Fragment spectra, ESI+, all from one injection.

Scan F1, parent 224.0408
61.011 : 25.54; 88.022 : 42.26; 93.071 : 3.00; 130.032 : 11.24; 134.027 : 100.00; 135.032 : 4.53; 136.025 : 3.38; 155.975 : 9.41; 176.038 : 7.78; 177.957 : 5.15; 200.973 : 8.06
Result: C7H14NO3S2+; most likely C7H13NO3S2 as [M+H]+. No structure assigned. Likely class: Carboxylic acids and derivatives. Elutes at 1.7 min.
Possible structures for C7H13NO3S2 [M+H]+ (probability): 2-acetamido-3-(methylsulfanylmethylsulfanyl)propanoic acid, CSCSCC(NC(C)=O)C(=O)O, p=0.45 | none of these, p=0.55

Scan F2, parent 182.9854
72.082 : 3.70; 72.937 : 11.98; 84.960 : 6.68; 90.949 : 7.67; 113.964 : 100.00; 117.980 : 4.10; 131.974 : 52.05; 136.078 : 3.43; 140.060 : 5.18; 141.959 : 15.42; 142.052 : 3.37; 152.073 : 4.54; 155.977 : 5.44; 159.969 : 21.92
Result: Reads as inorganic or metal-containing ion. Elutes at 1.5 min.

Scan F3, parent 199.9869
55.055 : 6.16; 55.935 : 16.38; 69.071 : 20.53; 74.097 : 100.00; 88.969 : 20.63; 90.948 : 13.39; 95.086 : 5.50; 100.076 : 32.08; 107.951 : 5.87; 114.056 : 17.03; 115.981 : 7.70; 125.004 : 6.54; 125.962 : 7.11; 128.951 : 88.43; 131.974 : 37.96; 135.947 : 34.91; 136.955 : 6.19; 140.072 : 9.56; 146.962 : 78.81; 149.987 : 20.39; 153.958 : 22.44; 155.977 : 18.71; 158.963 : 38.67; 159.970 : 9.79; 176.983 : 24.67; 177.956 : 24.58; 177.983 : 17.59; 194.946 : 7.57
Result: Reads as inorganic or metal-containing ion. Elutes at 1.5 min.

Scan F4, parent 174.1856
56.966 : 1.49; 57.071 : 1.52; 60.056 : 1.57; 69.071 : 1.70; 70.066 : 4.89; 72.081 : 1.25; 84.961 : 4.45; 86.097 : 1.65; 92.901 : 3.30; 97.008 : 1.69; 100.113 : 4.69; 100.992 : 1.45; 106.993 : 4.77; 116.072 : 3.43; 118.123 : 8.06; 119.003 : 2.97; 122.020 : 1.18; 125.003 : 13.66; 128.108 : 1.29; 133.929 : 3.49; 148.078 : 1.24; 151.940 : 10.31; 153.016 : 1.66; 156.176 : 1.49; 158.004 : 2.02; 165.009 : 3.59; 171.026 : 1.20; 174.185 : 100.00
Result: The ion is C10H24NO+. Elutes at 1.6 min.

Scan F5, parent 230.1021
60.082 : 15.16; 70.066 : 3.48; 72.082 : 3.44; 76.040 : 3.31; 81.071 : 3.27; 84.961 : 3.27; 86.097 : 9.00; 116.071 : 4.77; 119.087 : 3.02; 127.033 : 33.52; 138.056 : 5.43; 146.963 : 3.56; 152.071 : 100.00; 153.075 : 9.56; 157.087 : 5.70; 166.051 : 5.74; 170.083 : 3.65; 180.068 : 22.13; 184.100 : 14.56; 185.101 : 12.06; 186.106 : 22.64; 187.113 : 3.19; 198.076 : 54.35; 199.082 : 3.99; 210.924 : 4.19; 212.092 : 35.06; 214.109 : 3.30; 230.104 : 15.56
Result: C10H16NO5+; most likely C10H15NO5 as [M+H]+. No structure assigned. Elutes at 1.6 min.

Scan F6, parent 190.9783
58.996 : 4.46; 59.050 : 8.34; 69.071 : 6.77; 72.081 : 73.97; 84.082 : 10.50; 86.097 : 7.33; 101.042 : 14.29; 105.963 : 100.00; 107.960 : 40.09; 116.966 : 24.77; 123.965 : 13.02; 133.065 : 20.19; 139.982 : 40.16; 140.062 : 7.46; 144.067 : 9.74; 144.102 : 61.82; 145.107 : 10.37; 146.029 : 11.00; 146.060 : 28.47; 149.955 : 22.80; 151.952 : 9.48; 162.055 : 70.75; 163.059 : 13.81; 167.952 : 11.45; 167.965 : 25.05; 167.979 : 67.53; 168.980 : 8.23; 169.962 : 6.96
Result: Reads as inorganic or metal-containing ion. Elutes at 1.5 min.

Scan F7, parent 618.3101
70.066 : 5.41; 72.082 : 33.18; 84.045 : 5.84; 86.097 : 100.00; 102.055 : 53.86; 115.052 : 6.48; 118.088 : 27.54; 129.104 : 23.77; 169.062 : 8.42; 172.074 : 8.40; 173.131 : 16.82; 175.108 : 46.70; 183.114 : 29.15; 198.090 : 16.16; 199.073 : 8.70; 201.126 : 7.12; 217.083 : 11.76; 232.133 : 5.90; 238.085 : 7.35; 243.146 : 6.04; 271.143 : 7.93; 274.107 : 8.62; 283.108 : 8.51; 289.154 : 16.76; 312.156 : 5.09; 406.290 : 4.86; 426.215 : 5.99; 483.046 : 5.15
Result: Main product ions: 102.055 C4H8NO2+, 86.097 C5H12N+. C25H44N7O11+; most likely C25H43N7O11 as [M+H]+. No structure assigned. Elutes at 1.5 min.

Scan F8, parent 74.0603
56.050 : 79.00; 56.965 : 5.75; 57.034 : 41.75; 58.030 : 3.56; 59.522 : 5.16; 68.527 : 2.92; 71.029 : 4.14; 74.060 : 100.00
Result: Peaks explained: 58.030 C2H4NO+, 57.034 C3H5O+, 56.050 C3H6N+. C3H8NO+; most likely C3H7NO as [M+H]+. No structure assigned. Elutes at 1.5 min.
Possible structures for C3H7NO [M+H]+ (probability): Aminoacetone, CC(=O)CN, p=0.39 | Propanamide, CCC(N)=O, p=0.04 | 3-Aminopropanal, NCCC=O, p=0.03 | none of these, p=0.54

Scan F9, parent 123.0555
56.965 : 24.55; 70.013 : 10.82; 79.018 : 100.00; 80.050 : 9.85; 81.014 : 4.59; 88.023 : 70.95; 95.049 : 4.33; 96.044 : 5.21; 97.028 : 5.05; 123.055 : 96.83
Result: C6H7N2O+; most likely C6H6N2O as [M+H]+. No structure assigned. Elutes at 1.7 min.

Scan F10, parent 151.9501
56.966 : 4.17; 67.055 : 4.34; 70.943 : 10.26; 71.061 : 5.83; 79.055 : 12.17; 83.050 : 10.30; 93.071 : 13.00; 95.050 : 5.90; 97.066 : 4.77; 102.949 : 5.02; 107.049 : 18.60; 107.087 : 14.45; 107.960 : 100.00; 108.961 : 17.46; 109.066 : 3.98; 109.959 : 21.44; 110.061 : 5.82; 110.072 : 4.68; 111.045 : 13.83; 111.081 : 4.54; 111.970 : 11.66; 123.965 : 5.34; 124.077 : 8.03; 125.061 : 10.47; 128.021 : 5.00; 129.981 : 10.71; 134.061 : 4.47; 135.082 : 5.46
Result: Reads as inorganic or metal-containing ion. Elutes at 1.6 min.

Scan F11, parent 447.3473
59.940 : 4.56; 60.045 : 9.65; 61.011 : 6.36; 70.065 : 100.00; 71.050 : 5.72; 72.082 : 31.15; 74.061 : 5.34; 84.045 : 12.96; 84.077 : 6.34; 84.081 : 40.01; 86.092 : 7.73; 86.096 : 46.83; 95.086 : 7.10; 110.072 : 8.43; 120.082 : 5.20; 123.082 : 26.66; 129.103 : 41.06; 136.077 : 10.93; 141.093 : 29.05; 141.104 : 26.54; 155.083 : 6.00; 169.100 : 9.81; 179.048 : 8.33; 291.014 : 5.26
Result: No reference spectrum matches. No formula scored well. Fragments with one fitting formula: 86.096 C5H12N+, 84.081 C5H10N+, 70.065 C4H8N+. Elutes at 1.6 min.

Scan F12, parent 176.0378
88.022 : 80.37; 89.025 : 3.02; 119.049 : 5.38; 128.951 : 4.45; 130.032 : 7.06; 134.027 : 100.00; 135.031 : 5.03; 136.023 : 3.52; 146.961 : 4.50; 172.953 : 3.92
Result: Fragment formulas: 134.027 C4H8NO2S+, 88.022 C3H6NS+. Likely CC(=O)N1CSCC1C(=O)O (C6H9NO3S, [M+H]+). Elutes at 1.7 min.
Possible structures for C6H9NO3S [M+H]+ (probability): CC(=O)N1CSCC1C(=O)O, p=0.77 | none of these, p=0.23

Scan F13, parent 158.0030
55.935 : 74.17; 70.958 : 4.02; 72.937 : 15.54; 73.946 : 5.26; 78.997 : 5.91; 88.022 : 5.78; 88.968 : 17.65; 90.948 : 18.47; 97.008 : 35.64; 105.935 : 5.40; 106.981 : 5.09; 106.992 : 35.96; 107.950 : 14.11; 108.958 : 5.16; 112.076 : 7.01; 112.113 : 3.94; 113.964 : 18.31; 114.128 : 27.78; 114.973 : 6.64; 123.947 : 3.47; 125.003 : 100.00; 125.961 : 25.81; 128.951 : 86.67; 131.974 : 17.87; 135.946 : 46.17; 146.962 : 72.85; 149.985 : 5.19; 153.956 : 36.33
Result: Reads as inorganic or metal-containing ion. Elutes at 1.7 min.

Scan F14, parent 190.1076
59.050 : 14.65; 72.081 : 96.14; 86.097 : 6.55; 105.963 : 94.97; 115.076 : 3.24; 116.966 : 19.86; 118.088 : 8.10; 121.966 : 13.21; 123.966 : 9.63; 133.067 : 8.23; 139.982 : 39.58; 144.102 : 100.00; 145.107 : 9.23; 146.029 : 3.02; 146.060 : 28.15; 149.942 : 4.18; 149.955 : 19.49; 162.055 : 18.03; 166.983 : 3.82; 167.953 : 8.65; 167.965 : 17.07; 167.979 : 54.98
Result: The ion is C8H16NO4+. Some main peaks are unassigned, so the spectrum may be mixed. Elutes at 1.6 min.

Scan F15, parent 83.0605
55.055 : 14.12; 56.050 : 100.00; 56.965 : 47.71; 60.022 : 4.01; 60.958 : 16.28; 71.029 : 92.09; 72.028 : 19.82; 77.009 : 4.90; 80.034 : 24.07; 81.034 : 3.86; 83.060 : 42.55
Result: Tentative composition C4H7N2+. The call may need more than this one scan. Some main peaks are unassigned, so the spectrum may be mixed. Elutes at 1.5 min.

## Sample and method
Sample origin: Mus musculus
MS platform: Q-Exactive
Preparation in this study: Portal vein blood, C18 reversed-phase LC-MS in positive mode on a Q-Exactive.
Time: 4 weeks
Latitude and longitude as deposited: 32.84 N, 117.26 W
Medium: high-fat diet
Genotype: LDLR knockout
Method: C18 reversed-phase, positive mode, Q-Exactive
Treatment: air (control)
Material: portal vein blood
Title: Mouse Blood Metabolites
Tags: Mouse, Blood
